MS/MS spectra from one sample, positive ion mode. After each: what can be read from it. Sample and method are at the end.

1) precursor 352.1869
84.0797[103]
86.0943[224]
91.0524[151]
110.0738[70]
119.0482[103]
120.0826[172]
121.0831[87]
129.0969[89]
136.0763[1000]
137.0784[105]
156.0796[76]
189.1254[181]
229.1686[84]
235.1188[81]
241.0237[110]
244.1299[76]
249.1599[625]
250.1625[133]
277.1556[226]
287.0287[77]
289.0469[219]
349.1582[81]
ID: C17H26N3O5+; most likely C17H25N3O5 as [M+H]+. No structure assigned. Retention time: 1.1 min.
Structure candidates for C17H25N3O5 [M+H]+, most likely first: 0.29 Tyr-Leu-Gly, CC(C)CC(NC(=O)C(N)Cc1ccc(O)cc1)C(=O)NCC(=O)O; 0.14 Tyr-Ile-Gly, CCC(C)C(NC(=O)C(N)Cc1ccc(O)cc1)C(=O)NCC(=O)O; 0.11 Leu-Tyr-Gly, CC(C)CC(N)C(=O)NC(Cc1ccc(O)cc1)C(=O)NCC(=O)O; 0.46 not listed
Peaks: 277.1556 C15H21N2O3+; 249.1599 C14H21N2O2+; 244.1299 C10H18N3O4+; 229.1686 C15H21N2+; 156.0796 C11H10N+; 136.0763 C8H10NO+; 119.0482 C8H7O+; 91.0524 C7H7+; 84.0797 C5H10N+

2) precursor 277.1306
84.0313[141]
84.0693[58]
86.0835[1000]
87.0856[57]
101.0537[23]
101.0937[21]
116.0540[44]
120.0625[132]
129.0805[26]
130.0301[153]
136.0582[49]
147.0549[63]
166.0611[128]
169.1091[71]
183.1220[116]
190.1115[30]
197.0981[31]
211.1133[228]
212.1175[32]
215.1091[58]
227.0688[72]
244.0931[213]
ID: Ranked ion formulas (unconfirmed): C13H17N4O3+ (score 0.45, explains 77%). Retention time: 2.4 min.

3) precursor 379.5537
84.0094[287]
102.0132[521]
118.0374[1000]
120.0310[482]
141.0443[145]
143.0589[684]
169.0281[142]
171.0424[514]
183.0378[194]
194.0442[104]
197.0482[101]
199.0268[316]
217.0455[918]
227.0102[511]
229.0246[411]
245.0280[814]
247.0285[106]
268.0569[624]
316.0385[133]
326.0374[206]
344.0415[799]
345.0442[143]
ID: Fragments with one fitting formula: 84.0094 C3H2NO2+. Retention time: 2.7 min.

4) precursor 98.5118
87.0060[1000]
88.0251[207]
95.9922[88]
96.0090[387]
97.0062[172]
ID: No annotation. Retention time: 4.4 min.

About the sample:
Source given for the study: Escherichia coli
Acquired on: maXis 4G
Study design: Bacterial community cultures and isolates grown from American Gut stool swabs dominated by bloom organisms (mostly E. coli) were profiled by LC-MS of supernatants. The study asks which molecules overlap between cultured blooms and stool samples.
Material: culture supernatant
Extract: solid-phase extraction, methanol eluate
Medium: tryptic soy broth
Study: AMG Bloom Attack
Repository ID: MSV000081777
